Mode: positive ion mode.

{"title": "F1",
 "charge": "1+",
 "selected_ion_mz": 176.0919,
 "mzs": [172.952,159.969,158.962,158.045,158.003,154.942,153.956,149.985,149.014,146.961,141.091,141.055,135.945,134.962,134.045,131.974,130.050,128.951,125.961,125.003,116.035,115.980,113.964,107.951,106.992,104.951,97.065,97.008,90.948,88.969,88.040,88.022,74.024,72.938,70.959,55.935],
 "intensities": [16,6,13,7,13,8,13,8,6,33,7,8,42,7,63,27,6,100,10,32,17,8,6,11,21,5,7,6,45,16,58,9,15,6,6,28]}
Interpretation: Fragments: 134.045 C4H8NO4+, 88.040 C3H6NO2+. C7H14NO4+; most likely C7H13NO4 as [M+H]+. No structure assigned. Much of the strong signal is not assigned to this ion. Retention 0.8 min.

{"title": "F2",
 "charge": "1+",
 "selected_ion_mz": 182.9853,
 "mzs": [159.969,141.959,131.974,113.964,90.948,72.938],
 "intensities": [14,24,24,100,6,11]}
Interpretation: Reads as inorganic or metal-containing ion. (p = 0.80). Retention 0.8 min.

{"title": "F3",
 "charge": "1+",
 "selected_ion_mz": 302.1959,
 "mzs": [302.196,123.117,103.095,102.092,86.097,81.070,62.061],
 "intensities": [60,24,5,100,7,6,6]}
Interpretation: Fragment formulas: 123.117 C9H15+, 102.092 C5H12NO+, 86.097 C5H12N+, 81.070 C6H9+, 62.061 C2H8NO+. Tentatively CC1(C)CC(OC(=O)CCC(=O)O)CC(C)(C)N1CCO (C15H27NO5, [M+H]+). (p = 0.70). Retention 0.8 min.
Ranked candidates for C15H27NO5 [M+H]+: CC1(C)CC(OC(=O)CCC(=O)O)CC(C)(C)N1CCO 0.70; none of these 0.30

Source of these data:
Source given for the study: Homo sapiens
Mass spectrometer: Q Exactive
Study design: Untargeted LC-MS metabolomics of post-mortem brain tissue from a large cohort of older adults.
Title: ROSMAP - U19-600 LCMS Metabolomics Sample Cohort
Tags: brain
